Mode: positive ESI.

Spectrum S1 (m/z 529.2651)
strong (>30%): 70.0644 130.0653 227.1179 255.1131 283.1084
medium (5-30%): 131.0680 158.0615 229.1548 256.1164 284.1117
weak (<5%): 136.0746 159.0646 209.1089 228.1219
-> Best ion formula, uncertain: C27H37N4O7+. Another ion of the same compound would help confirm this. It comes off at 11.1 min.

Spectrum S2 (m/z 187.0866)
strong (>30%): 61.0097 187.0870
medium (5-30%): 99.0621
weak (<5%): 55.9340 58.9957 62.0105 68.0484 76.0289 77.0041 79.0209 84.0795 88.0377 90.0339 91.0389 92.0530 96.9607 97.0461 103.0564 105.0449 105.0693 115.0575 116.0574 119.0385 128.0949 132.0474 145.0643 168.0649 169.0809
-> Best ion formula, uncertain: C11H11N2O+. A better scan would help confirm this. It comes off at 11.0 min.

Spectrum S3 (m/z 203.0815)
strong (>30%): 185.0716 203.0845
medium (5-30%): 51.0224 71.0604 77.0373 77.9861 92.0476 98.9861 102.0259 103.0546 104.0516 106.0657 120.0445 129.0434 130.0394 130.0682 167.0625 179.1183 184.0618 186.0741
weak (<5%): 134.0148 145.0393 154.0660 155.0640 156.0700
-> Precursor loses H2O to 185.0716. Likely Vasicinone, O=c1c2ccccc2nc2n1CCC2O (C11H10N2O2, [M+H]+). Likely class: Diazanaphthalenes. A better scan would help confirm this. It comes off at 11.0 min.
Chance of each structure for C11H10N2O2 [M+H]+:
Vasicinone, O=c1c2ccccc2nc2n1CCC2O (0.81)
something else (0.19)

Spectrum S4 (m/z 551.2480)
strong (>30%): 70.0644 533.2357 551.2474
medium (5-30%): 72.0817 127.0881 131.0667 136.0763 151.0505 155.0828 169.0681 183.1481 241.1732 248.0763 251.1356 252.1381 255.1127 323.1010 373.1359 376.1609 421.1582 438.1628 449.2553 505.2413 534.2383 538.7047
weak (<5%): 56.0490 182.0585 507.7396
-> Best ion formula, uncertain: C24H35N6O9+. This spectrum alone may not be enough to confirm it. It comes off at 11.0 min.

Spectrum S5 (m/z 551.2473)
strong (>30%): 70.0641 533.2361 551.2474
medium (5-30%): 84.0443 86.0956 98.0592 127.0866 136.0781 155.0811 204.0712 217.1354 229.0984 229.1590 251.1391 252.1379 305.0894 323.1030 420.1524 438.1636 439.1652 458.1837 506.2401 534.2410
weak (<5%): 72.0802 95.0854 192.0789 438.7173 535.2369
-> Precursor loses H2O to 533.2361. Low-mass fragments fit 95.0854 C7H11+, 84.0443 C4H6NO+, 72.0802 C4H10N+. It comes off at 11.0 min.

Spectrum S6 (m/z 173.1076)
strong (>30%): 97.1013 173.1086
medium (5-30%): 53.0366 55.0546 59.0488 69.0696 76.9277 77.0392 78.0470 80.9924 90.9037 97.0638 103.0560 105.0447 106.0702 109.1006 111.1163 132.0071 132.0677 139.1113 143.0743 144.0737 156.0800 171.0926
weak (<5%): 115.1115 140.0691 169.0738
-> Precursor loses C5H8 to 105.0447. Best ion formula, uncertain: C11H13N2+. It comes off at 11.1 min.

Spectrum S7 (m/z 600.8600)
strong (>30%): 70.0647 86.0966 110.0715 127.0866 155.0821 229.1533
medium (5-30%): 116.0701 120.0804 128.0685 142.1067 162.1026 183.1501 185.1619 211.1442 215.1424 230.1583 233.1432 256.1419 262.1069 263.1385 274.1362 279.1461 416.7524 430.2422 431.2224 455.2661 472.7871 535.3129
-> Low-mass fragments fit 120.0804 C8H10N+, 116.0701 C5H10NO2+, 110.0715 C5H8N3+, 86.0966 C5H12N+, 70.0647 C4H8N+. It comes off at 11.1 min.

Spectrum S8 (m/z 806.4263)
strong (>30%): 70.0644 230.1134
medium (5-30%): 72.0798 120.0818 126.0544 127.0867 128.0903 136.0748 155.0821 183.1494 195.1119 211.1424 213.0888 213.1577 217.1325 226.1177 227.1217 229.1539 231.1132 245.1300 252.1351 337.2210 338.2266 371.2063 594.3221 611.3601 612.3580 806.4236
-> Best ion formula, uncertain: C45H56N7O7+. A better scan would help confirm this. It comes off at 11.0 min.

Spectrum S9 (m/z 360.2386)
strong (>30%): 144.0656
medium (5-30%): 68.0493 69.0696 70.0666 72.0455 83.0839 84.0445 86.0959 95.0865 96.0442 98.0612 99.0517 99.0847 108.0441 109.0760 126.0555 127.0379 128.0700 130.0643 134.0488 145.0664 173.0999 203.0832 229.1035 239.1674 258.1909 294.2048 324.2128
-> Best ion formula, uncertain: C18H34NO6+. It comes off at 11.1 min.

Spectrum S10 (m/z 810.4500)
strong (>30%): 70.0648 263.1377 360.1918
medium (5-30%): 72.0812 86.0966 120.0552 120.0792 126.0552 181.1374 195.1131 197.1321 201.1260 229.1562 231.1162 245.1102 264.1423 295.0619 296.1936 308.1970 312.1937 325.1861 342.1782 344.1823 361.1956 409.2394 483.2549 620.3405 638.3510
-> Low-mass fragments fit 126.0552 C6H8NO2+, 120.0552 C6H6N3+, 86.0966 C5H12N+, 72.0812 C4H10N+, 70.0648 C4H8N+. It comes off at 11.0 min.

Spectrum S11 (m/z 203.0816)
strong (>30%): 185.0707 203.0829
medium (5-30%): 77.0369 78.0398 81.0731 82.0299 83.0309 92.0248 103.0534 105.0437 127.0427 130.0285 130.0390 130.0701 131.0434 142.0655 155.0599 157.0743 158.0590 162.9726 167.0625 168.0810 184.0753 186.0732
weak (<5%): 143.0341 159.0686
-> Precursor loses H2O to 185.0707. Likely Vasicinone, O=c1c2ccccc2nc2n1CCC2O (C11H10N2O2, [M+H]+). Likely class: Diazanaphthalenes. A better scan would help confirm this. It comes off at 11.0 min.
Chance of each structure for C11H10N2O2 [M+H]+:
Vasicinone, O=c1c2ccccc2nc2n1CCC2O (0.83)
something else (0.17)

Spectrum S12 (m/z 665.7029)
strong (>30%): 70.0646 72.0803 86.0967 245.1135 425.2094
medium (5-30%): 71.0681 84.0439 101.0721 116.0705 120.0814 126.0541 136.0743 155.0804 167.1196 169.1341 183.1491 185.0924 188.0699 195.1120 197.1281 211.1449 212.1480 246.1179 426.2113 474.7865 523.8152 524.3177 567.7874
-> Low-mass fragments fit 169.1341 C9H17N2O+, 120.0814 C8H10N+, 86.0967 C5H12N+, 72.0803 C4H10N+, 70.0646 C4H8N+. It comes off at 11.0 min.

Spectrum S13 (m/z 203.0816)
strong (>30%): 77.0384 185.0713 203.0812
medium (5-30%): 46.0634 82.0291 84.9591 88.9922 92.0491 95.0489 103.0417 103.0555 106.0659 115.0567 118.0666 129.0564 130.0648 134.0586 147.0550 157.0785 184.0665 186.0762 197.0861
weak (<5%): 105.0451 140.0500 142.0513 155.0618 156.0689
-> Precursor loses H2O to 185.0713. [M+H]+ of C11H10N2O2; best candidate, uncertain: Vasicinone, O=c1c2ccccc2nc2n1CCC2O. It comes off at 11.0 min.
Chance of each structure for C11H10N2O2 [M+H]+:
Vasicinone, O=c1c2ccccc2nc2n1CCC2O (0.58)
something else (0.42)

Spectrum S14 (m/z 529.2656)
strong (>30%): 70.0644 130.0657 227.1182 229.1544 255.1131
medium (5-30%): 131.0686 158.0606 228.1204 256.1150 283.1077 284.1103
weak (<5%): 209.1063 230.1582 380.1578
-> Best ion formula, uncertain: C27H37N4O7+. Another ion of the same compound would help confirm this. It comes off at 11.1 min.

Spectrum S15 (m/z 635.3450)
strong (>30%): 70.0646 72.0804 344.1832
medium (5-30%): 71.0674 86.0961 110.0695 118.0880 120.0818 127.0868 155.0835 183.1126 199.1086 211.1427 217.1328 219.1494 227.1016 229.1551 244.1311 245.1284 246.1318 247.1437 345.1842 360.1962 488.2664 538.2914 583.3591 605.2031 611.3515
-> Low-mass fragments fit 127.0868 C6H11N2O+, 120.0818 C8H10N+, 86.0961 C5H12N+, 72.0804 C4H10N+, 70.0646 C4H8N+. It comes off at 11.0 min.

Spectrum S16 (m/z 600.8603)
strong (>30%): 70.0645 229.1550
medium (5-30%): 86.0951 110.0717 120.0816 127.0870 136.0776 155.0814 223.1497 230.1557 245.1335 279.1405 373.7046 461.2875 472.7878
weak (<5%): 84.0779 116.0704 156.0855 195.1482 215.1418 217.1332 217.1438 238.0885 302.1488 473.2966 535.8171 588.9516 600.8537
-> Low-mass fragments fit 127.0870 C6H11N2O+, 120.0816 C8H10N+, 70.0645 C4H8N+. It comes off at 11.0 min.

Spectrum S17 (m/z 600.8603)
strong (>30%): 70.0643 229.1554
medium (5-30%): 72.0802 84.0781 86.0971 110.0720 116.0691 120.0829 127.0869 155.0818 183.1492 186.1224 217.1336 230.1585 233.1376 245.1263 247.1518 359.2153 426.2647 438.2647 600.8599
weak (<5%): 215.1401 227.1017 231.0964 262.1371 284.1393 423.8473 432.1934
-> Low-mass fragments fit 155.0818 C7H11N2O2+, 127.0869 C6H11N2O+, 86.0971 C5H12N+, 72.0802 C4H10N+. It comes off at 11.0 min.

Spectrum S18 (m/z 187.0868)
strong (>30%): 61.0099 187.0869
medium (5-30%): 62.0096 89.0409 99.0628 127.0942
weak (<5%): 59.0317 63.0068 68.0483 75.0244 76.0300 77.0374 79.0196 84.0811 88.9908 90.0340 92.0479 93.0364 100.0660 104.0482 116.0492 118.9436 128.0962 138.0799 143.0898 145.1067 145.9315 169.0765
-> Best ion formula, uncertain: C11H11N2O+. It comes off at 11.0 min.

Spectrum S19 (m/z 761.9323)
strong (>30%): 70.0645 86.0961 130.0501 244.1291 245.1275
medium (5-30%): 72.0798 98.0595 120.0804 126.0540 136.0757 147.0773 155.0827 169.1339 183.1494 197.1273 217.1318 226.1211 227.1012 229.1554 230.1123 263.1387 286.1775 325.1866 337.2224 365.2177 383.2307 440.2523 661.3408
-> Low-mass fragments fit 169.1339 C9H17N2O+, 130.0501 C5H8NO3+, 120.0804 C8H10N+, 86.0961 C5H12N+, 70.0645 C4H8N+. It comes off at 11.0 min.

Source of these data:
Source: Pseudomonas aeruginosa
Instrument: timsTOF Pro
Extract: methanol
Material: bacterial cell pellet
Method: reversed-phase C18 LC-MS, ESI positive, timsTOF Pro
Medium: LB medium
Strain: isolate F2224
Time: grown to OD600 about 2
Study: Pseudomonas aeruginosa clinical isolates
Tags: Pseudomonas aeruginosa
Accession: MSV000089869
